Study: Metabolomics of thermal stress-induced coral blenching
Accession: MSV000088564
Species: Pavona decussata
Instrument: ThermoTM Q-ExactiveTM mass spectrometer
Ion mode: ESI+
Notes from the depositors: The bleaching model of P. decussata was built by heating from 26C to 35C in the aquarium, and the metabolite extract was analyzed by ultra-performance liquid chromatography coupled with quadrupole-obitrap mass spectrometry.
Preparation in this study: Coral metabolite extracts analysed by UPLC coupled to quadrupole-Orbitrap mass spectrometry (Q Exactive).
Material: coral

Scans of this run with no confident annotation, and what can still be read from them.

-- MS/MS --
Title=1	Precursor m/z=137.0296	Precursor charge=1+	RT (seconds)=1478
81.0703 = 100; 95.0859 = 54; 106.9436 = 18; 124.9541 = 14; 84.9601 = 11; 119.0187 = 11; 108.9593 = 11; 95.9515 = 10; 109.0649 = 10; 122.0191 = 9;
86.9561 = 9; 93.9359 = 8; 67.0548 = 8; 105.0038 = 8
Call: Neutral losses: H2O to 119.0187.

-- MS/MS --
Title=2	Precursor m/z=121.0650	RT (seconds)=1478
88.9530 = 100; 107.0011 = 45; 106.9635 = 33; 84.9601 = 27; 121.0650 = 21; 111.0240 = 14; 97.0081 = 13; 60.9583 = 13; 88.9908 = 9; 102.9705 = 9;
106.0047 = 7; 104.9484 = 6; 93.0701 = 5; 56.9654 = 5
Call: Ion formula probably C8H9O+. The call may need more than this one scan. Some main peaks are unassigned, so the spectrum may be mixed.

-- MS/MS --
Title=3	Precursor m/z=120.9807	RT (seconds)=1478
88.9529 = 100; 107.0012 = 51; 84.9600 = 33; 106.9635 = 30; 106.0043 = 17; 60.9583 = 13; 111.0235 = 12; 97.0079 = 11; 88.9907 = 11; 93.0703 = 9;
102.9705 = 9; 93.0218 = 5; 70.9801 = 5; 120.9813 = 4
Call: Neutral losses: 2 H2O to 84.9600.

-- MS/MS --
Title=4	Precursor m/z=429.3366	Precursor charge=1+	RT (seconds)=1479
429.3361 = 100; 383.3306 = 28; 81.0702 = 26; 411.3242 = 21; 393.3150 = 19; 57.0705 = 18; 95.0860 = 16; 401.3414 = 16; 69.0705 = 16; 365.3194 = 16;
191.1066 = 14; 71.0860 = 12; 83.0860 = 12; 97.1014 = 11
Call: Neutral losses: CO to 401.3414. Fragments with one fitting formula: 97.1014 C7H13+, 95.0860 C7H11+, 83.0860 C6H11+, 81.0702 C6H9+, 71.0860 C5H11+, 69.0705 C5H9+, 57.0705 C4H9+.

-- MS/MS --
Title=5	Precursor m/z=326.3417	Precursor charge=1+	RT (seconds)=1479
326.3419 = 100 precursor; 313.2054 = 11; 57.0705 = 6 C4H9+; 256.2634 = 5 C16H34NO+ loss of C5H10; 187.0758 = 4; 85.1012 = 3 C6H13+; 71.0860 = 3 C5H11+; 98.9846 = 2; 97.1014 = 2 C7H13+; 81.0701 = 2 C6H9+;
89.0600 = 2; 83.0859 = 2 C6H11+; 283.3195 = 2; 135.1163 = 1 C10H15+ loss of C11H29NO
Call: Ion formula probably C21H44NO+. (p = 0.60)

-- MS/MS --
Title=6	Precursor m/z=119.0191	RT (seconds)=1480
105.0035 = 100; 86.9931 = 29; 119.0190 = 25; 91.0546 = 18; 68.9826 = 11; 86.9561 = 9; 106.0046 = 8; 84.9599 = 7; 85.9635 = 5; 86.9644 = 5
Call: Probably not a sample metabolite as such: magnesium adduct ion, MgC2H7O4+. (p = 0.97)

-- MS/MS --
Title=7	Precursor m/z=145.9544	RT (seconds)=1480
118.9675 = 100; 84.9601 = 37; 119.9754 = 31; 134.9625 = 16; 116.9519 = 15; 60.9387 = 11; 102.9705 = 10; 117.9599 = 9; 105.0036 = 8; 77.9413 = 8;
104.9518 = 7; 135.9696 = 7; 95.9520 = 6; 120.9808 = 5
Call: Likely inorganic or metal-containing ion. (p = 0.80)

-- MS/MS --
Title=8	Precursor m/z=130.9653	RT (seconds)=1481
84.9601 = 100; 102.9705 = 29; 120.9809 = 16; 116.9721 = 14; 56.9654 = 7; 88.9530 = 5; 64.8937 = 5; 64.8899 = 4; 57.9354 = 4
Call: Likely inorganic or metal-containing ion. (p = 0.80)

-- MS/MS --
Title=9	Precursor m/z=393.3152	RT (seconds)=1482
393.3147 = 100 precursor; 267.1742 = 29 C19H23O+ loss of C9H18; 149.0235 = 16; 173.0961 = 11 C12H13O+; 150.0268 = 9; 71.0860 = 7 C5H11+; 57.0705 = 7 C4H9+; 69.0704 = 5 C5H9+; 227.1429 = 4 C16H19O+ loss of C12H22; 375.3037 = 4;
109.1014 = 4 C8H13+; 83.0860 = 4 C6H11+; 85.1016 = 3 C6H13+; 95.0859 = 3 C7H11+
Call: Ion formula probably C28H41O+. (p = 0.53)

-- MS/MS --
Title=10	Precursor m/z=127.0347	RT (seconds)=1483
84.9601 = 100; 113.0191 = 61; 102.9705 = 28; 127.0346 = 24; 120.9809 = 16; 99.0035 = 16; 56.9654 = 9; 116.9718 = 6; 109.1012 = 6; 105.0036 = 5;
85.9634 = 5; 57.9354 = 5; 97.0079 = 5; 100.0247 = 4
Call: Neutral losses: C2H4 to 99.0035.

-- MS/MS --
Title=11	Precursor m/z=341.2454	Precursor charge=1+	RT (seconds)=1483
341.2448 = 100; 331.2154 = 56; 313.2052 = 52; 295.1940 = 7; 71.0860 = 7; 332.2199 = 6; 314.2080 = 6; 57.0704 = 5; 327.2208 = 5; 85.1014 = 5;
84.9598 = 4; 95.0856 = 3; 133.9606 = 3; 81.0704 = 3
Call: Composition C21H34NaO2+; not identified further. This ion alone may not settle the call.

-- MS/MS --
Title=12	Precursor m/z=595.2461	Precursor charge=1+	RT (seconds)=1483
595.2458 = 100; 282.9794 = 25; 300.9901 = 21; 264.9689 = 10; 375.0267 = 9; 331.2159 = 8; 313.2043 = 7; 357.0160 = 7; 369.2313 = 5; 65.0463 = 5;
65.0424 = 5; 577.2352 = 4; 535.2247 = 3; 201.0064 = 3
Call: Neutral losses: H2O to 577.2352, C2H4O2 to 535.2247.

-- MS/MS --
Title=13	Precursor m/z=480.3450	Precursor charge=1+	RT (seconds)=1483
308.3310 = 100 C21H42N+ loss of C3H9O6P; 480.3448 = 61 precursor; 326.3417 = 46 C21H44NO+ loss of C3H7O5P; 462.3337 = 28 C24H49NO5P+ loss of H2O; 406.3072 = 11 C21H45NO4P+ loss of C3H6O2; 309.3350 = 10; 155.0103 = 9 C3H8O5P+; 327.3442 = 7; 97.1012 = 5 C7H13+; 308.2943 = 4 C20H38NO+ loss of C4H13O5P
Call: Likely the lipid LPE O-19:1 (C24H50NO6P, [M+H]+). (p = 0.85)

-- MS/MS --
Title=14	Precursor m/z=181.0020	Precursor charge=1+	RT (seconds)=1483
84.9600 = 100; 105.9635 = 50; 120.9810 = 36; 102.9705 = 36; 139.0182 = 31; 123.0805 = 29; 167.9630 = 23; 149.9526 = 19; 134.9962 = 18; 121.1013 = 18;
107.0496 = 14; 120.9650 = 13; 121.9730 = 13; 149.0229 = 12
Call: Probably not a sample metabolite as such: calcium adduct ion, CaC4H8NO3Na+. (p = 0.65)

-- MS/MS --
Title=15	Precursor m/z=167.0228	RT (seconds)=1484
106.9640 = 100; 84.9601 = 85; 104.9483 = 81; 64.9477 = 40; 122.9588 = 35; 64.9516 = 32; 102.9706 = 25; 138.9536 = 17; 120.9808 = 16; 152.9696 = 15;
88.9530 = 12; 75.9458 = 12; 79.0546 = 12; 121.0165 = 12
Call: Likely inorganic or metal-containing ion. (p = 0.80)
